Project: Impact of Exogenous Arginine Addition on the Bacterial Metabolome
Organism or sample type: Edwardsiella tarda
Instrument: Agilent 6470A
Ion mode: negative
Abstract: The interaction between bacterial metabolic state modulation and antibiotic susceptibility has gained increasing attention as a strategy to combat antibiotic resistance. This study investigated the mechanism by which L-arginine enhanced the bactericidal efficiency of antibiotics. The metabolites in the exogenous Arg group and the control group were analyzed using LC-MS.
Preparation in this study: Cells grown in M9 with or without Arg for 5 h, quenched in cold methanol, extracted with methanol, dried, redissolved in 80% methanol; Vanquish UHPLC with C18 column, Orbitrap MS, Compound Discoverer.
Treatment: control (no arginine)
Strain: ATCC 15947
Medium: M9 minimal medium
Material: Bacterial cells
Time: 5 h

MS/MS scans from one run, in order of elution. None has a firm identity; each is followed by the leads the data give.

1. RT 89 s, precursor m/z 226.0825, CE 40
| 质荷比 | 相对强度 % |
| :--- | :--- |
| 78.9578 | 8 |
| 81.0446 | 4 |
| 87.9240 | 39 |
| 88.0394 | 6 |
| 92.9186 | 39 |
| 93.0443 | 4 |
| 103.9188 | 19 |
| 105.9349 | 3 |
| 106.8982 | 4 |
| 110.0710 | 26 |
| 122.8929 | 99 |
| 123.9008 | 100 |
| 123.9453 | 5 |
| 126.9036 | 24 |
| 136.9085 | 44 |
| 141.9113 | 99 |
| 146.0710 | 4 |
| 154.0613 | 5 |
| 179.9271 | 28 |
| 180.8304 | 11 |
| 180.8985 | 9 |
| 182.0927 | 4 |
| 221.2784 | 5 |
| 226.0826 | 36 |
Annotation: Ion formula probably C9H12N3O4-. The call may need more than this one scan. Some main peaks are unassigned, so the spectrum may be mixed. The spectrum may be mixed.

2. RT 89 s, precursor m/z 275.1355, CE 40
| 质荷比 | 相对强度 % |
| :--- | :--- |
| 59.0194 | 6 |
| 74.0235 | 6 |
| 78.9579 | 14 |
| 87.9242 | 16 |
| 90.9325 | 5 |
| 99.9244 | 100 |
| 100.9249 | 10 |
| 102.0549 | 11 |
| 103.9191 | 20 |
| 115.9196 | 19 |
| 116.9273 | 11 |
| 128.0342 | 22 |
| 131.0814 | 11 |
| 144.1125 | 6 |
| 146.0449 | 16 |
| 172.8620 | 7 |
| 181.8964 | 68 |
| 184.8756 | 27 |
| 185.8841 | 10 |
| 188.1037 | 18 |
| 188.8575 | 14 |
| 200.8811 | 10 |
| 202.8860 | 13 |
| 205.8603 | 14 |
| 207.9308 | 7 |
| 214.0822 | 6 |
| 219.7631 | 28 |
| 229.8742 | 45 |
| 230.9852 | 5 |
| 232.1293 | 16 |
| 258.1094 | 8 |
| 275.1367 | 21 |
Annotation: No formula scored well. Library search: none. The spectrum may be mixed.

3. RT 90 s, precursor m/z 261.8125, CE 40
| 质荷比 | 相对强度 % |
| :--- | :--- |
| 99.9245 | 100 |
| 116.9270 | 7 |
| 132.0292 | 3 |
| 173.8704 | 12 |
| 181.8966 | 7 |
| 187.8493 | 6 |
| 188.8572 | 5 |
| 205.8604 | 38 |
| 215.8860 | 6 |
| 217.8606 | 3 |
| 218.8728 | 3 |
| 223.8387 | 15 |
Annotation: Likely inorganic or metal-containing ion. The spectrum may be mixed.

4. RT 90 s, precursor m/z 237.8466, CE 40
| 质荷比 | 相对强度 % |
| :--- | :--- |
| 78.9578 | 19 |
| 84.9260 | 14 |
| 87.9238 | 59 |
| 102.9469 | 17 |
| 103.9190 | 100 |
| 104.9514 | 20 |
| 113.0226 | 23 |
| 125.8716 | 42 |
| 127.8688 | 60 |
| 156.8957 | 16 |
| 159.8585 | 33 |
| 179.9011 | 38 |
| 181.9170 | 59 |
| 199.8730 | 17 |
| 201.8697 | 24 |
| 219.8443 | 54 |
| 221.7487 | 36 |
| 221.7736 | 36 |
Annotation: Likely inorganic or metal-containing ion. The spectrum may be mixed.

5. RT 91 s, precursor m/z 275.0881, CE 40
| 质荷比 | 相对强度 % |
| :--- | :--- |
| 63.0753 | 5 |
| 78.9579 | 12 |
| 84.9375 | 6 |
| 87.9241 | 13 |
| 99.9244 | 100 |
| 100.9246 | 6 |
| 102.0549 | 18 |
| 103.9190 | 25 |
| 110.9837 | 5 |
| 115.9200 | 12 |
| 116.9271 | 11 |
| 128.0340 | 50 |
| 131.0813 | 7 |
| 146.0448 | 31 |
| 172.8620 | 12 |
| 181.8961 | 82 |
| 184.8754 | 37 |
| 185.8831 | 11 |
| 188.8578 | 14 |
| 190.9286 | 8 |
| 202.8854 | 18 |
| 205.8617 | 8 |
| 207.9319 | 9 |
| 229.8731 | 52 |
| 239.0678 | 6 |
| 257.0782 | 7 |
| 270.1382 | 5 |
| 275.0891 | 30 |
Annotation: Mass differences fit C5H7NO3 to 146.0448. No formula scored well. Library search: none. The spectrum may be mixed.

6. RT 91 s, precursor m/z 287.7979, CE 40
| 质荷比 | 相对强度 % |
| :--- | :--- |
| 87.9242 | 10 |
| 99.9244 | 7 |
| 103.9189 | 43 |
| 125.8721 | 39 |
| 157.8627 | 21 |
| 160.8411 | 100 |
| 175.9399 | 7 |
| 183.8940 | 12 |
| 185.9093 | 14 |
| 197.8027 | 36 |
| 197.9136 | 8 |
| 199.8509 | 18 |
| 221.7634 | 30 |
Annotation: Likely inorganic or metal-containing ion. The spectrum may be mixed.

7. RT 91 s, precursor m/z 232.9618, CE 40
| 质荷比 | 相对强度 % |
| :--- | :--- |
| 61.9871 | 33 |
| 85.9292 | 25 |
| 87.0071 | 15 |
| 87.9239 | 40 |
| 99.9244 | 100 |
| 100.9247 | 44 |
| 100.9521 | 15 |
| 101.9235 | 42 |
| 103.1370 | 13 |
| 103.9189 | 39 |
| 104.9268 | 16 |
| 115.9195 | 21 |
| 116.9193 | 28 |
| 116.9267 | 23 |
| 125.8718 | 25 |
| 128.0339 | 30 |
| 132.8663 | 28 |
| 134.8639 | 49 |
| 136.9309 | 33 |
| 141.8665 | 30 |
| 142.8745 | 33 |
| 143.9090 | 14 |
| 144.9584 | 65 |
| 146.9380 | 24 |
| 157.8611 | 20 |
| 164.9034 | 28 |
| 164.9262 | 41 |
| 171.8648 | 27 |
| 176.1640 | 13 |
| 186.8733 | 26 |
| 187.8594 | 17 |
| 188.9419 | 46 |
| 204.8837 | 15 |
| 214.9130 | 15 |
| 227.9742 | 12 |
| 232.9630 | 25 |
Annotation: Likely inorganic or metal-containing ion. The spectrum may be mixed.

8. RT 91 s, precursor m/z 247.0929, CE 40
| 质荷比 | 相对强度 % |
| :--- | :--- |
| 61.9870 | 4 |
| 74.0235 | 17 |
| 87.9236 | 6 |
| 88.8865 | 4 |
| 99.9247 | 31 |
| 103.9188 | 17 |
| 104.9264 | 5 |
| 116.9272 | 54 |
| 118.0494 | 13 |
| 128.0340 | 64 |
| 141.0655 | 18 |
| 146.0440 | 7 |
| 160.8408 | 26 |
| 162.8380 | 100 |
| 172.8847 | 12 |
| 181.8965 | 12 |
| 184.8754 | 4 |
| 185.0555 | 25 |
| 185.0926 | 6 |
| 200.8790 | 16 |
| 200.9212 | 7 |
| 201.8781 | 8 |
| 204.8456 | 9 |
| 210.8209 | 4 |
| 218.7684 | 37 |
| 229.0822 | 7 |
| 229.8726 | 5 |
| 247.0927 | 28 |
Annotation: Ion formula probably C9H15N2O6-. Some main peaks are unassigned, so the spectrum may be mixed. The spectrum may be mixed.

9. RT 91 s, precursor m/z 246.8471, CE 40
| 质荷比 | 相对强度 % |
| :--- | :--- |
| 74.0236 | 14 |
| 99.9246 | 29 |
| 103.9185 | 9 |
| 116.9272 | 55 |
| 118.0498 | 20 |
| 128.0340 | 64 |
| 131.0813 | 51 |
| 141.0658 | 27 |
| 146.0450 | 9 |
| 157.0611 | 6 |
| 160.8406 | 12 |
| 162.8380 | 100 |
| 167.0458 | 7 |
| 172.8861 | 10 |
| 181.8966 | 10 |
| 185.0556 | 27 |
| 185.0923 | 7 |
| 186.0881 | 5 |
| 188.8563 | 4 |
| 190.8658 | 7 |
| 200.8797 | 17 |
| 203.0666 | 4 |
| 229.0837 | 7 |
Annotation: No formula scored well. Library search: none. The spectrum may be mixed.

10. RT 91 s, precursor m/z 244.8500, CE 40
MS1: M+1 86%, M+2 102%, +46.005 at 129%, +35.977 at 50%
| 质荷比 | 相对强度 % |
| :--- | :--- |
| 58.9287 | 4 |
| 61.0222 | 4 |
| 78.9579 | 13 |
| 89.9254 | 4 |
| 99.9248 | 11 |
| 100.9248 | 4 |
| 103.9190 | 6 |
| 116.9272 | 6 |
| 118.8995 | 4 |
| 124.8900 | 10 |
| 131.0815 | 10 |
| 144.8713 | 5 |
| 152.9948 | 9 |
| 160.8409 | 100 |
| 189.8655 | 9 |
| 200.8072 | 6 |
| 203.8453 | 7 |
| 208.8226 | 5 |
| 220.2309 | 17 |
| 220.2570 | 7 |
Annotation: Likely inorganic or metal-containing ion.

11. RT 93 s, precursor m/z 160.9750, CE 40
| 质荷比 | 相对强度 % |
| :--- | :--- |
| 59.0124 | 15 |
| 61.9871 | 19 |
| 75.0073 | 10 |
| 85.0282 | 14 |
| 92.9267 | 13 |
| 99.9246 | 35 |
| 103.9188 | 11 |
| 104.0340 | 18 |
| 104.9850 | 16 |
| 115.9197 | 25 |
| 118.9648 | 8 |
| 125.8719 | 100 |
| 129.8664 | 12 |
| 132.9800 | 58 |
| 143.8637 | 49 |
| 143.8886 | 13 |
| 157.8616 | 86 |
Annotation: Likely inorganic or metal-containing ion. The spectrum may be mixed.

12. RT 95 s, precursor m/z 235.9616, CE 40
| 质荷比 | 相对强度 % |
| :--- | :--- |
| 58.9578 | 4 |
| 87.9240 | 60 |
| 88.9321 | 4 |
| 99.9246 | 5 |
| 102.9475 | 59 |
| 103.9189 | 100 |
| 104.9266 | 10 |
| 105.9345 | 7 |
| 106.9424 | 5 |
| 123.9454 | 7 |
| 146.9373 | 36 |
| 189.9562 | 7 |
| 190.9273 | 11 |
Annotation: Likely inorganic or metal-containing ion. The spectrum may be mixed.

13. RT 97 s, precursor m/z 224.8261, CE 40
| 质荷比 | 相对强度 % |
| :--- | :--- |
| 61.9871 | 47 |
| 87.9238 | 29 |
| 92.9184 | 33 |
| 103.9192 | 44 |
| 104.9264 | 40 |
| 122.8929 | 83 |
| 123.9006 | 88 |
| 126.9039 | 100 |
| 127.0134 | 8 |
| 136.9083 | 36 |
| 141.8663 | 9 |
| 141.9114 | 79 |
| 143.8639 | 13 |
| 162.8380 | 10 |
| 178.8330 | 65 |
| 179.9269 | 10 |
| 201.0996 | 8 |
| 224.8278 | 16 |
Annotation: Likely inorganic or metal-containing ion. The spectrum may be mixed.

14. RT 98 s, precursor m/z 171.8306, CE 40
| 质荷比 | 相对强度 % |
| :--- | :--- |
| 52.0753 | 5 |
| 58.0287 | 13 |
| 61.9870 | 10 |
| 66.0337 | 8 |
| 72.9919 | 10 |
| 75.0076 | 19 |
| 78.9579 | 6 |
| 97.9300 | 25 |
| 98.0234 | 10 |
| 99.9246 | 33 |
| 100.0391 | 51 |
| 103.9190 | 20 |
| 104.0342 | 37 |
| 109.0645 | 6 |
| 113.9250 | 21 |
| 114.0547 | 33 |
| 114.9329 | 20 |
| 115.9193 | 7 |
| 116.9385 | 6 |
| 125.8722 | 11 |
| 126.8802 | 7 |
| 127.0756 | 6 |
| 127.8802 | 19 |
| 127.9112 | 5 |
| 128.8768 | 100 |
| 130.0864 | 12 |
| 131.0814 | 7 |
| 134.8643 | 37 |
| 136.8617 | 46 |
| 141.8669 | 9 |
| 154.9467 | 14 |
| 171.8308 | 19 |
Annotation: Likely inorganic or metal-containing ion. The spectrum may be mixed.

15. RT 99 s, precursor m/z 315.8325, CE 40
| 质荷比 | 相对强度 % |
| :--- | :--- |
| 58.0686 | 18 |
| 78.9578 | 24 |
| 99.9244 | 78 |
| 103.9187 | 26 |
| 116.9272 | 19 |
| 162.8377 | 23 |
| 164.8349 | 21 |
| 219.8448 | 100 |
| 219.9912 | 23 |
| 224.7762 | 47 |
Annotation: Likely inorganic or metal-containing ion. The spectrum may be mixed.

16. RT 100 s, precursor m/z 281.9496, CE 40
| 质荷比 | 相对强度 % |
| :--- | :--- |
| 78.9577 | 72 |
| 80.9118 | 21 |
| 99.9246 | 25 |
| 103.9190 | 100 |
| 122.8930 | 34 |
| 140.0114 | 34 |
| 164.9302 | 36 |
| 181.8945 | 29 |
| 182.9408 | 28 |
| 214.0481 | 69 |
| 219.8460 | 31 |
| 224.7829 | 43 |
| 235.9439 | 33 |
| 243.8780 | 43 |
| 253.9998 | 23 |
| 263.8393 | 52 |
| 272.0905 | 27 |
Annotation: Likely inorganic or metal-containing ion. The spectrum may be mixed.
